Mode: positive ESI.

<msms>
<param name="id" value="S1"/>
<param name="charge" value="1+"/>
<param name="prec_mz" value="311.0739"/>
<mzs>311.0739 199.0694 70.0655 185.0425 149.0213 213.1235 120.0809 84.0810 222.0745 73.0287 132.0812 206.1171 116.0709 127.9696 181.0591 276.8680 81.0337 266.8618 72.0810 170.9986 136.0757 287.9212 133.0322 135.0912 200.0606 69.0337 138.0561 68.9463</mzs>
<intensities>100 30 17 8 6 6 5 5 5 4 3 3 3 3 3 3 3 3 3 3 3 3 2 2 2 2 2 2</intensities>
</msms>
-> Mass differences fit C6H10O5 to 149.0213. Small ions: 136.0757 C8H10NO+, 132.0812 C9H10N+, 120.0809 C8H10N+, 116.0709 C5H10NO2+, 84.0810 C5H10N+, 81.0337 C5H5O+, 73.0287 C3H5O2+, 72.0810 C4H10N+, 70.0655 C4H8N+, 69.0337 C4H5O+. Commonly read as 120.0809 (phenylalanine immonium), 84.0810 (lysine or pipecolate immonium), 70.0655 (proline immonium), though other structures fit. It comes off at 0.7 min.

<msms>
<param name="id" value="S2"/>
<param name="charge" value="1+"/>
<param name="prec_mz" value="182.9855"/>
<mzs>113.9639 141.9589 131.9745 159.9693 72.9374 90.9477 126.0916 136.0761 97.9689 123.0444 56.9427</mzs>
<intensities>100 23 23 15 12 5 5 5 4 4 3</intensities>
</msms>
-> Likely inorganic or metal-containing ion. Estimated probability 0.80. It comes off at 0.6 min.

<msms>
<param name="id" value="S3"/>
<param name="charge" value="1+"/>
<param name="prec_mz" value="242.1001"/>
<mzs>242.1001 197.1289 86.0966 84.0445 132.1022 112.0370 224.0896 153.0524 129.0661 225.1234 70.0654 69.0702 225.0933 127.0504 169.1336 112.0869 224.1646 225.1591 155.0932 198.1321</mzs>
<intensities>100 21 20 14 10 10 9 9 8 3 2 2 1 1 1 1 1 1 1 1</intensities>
<ann>"C9H17NNaO5+ (precursor)" "" "C5H12N+" "C4H6NO+" "C6H14NO2+" "C3H7NNaO2+" "C9H15NNaO4+ (loss of H2O)" "C6H10NaO3+ (loss of C3H7NO2)" "" "" "C4H8N+" "C5H9+" "" "" "" "" "" "" "" ""</ann>
</msms>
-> The ion is C9H17NNaO5+. Estimated probability 1.00. It comes off at 0.6 min.

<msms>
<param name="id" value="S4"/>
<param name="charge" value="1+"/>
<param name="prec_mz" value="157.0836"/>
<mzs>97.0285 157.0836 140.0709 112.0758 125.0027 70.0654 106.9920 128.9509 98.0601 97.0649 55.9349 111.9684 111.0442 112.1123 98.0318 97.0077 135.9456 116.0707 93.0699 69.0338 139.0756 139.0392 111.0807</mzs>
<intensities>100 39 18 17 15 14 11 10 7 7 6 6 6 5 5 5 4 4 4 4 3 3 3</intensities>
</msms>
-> Small ions: 112.0758 C6H10NO+, 111.0442 C6H7O2+, 98.0601 C5H8NO+, 97.0285 C5H5O2+. It comes off at 0.7 min.

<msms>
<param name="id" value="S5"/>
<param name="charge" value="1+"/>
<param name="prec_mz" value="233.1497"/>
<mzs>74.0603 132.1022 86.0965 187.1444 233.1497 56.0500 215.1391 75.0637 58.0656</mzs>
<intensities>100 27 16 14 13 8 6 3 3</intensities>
<ann>"C3H8NO+" "C6H14NO2+" "C5H12N+" "C9H19N2O2+ (loss of CH2O2)" "C10H21N2O4+ (precursor)" "C3H6N+" "C10H19N2O3+ (loss of H2O)" "" ""</ann>
</msms>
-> Ion C10H21N2O4+, likely [M+H]+ of C10H20N2O4; structure open. Class: Carboxylic acids and derivatives. Estimated probability 0.99. It comes off at 0.7 min.
Structure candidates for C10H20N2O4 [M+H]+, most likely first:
  30% Threonylleucine, CC(C)CC(NC(=O)C(N)C(C)O)C(=O)O
  10% Thr-Ile, CCC(C)C(NC(=O)C(N)C(C)O)C(=O)O
  60% something else

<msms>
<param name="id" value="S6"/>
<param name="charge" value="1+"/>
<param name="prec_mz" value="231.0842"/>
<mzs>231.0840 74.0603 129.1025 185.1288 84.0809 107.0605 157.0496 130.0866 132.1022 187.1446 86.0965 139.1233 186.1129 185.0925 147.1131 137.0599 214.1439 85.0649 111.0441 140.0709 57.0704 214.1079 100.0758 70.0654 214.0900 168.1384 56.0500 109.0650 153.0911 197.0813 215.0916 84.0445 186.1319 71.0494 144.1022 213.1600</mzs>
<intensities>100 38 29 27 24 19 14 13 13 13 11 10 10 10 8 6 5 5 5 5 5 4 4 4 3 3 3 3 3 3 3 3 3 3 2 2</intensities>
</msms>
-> Small ions: 157.0496 C7H9O4+, 140.0709 C7H10NO2+, 107.0605 C6H7N2+, 100.0758 C5H10NO+, 85.0649 C5H9O+, 84.0809 C5H10N+, 84.0445 C4H6NO+, 74.0603 C3H8NO+, 71.0494 C4H7O+, 70.0654 C4H8N+, 57.0704 C4H9+, 56.0500 C3H6N+. Commonly read as 84.0809 (lysine or pipecolate immonium), though other structures fit. It comes off at 0.6 min.

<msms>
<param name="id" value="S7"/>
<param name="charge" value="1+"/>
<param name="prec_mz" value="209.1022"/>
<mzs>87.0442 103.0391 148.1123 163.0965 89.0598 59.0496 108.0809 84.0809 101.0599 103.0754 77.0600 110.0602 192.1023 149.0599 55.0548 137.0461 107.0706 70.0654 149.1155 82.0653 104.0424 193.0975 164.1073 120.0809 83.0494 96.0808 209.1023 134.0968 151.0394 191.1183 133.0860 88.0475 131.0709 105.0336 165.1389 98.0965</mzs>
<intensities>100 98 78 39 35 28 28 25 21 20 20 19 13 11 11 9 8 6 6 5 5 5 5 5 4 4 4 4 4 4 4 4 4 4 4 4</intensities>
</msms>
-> Mass differences fit CH2O2 to 163.0965, C5H8O4 to 77.0600. Small ions: 163.0965 C7H15O4+, 137.0461 C5H5N4O+, 110.0602 C6H8NO+, 108.0809 C7H10N+, 107.0706 C4H11O3+, 103.0754 C5H11O2+, 103.0391 C4H7O3+, 101.0599 C5H9O2+, 89.0598 C4H9O2+, 87.0442 C4H7O2+, 84.0809 C5H10N+, 82.0653 C5H8N+, 77.0600 C3H9O2+, 70.0654 C4H8N+, 59.0496 C3H7O+, 55.0548 C4H7+. Commonly read as 89.0598 (polyethylene glycol unit), 84.0809 (lysine or pipecolate immonium), though other structures fit. It comes off at 0.6 min.

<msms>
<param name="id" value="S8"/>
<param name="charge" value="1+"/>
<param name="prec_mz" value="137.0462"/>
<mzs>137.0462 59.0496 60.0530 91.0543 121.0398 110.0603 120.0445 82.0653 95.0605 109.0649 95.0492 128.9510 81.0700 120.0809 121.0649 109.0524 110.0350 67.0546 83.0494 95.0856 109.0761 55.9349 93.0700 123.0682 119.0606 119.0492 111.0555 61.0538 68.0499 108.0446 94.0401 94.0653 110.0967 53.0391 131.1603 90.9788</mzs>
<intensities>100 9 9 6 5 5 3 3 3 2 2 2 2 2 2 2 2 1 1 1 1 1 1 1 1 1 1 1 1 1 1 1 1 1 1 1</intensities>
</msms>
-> Tentative composition C5H5N4O+. This scan alone may not settle the call. It comes off at 0.7 min.

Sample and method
Organism or sample type: Homo sapiens
MS platform: Q Exactive
Study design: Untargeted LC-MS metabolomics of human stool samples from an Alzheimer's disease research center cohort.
Material: stool
Dataset: U19 Stanford ADRC Samples
